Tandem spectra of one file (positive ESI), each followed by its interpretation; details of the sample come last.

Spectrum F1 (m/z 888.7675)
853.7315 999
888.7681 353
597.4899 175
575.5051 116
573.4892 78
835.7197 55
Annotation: Ion C55H102NO7+, likely [M+NH4]+ of C55H98O7; structure open. Eluted at 9.1 min.

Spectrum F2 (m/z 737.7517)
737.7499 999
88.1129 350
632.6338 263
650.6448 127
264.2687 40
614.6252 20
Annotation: By mass alone: 88.1129 C5H14N+. Ranked ion formulas (unconfirmed): C47H97N2O3+ 0.33. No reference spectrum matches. Eluted at 9.0 min.

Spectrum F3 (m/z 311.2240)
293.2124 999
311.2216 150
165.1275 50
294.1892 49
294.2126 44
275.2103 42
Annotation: Mass differences fit H2O to 293.2124. Ion C18H31O4+, likely [M+H]+ of C18H30O4; structure open. This scan alone may not settle the call. Eluted at 8.9 min.

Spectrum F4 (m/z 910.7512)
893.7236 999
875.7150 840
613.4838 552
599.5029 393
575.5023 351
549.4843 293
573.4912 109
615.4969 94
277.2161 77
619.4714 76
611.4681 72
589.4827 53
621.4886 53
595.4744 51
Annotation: Mass differences fit NH3 to 893.7236. Ion C57H100NO7+, likely [M+NH4]+ of C57H96O7; structure open. Class: Glycerolipids. Eluted at 9.0 min.

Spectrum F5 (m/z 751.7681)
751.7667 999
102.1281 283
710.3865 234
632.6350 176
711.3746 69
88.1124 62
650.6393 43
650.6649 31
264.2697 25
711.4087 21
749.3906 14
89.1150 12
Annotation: By mass alone: 102.1281 C6H16N+, 88.1124 C5H14N+. No formula scored well. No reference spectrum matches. Eluted at 9.0 min.

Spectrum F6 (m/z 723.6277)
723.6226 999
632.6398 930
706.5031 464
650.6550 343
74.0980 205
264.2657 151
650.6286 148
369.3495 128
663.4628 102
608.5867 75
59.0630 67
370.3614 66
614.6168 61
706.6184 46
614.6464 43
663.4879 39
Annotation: Composition C43H83N2O6+; not identified further. This ion alone may not settle the call. Eluted at 9.0 min.

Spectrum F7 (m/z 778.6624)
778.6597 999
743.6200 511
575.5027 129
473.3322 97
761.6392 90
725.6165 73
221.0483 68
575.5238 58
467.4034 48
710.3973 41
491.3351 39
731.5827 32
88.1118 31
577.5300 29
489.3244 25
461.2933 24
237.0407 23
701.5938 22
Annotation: Mass differences fit H2O + NH3 to 743.6200. By mass alone: 88.1118 C5H14N+. No formula scored well. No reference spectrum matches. Eluted at 9.0 min.

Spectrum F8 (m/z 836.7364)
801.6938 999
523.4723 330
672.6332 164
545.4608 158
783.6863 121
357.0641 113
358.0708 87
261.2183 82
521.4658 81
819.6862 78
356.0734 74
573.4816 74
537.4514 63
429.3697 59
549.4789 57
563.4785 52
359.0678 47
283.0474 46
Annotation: Mass differences fit H2O + NH3 to 801.6938. Best ion formula, uncertain: C51H98NO7+. Eluted at 9.0 min.

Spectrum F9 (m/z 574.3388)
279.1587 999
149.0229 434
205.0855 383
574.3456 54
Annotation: Best ion formula, uncertain: C32H48NO8+. This ion alone may not settle the call. Eluted at 8.9 min.

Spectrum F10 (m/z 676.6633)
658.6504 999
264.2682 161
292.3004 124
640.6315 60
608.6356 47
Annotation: Mass differences fit H2O to 658.6504. Tentatively the lipid Cer 44:2;O2 (C44H85NO3, [M+H]+). Eluted at 9.0 min.

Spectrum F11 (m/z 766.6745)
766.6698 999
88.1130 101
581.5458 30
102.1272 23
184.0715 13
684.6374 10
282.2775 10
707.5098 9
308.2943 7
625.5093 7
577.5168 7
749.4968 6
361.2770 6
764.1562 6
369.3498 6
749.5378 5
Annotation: By mass alone: 102.1272 C6H16N+, 88.1130 C5H14N+. No formula scored well. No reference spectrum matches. Eluted at 8.9 min.

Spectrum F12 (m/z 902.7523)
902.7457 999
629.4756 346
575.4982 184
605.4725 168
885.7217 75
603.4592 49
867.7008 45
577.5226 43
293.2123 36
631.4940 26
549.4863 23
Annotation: Mass differences fit NH3 to 885.7217. Best ion formula, uncertain: C55H100NO8+. Eluted at 8.8 min.

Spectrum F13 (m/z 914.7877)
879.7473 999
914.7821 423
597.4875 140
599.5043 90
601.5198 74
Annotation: Mass differences fit H2O + NH3 to 879.7473. Best ion formula, uncertain: C57H104NO7+. Eluted at 9.1 min.

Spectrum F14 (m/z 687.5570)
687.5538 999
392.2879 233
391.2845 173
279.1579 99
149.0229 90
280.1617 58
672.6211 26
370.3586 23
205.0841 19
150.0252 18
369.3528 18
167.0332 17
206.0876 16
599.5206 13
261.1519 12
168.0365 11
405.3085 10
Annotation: Best ion formula, uncertain: C41H76NaO6+. Eluted at 8.9 min.

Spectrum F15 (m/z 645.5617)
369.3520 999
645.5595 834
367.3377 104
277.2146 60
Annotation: Tentatively the lipid CE 18:4 (C45H72O2, [M+H]+). Eluted at 9.1 min.

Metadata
Run type: pooled QC
Project: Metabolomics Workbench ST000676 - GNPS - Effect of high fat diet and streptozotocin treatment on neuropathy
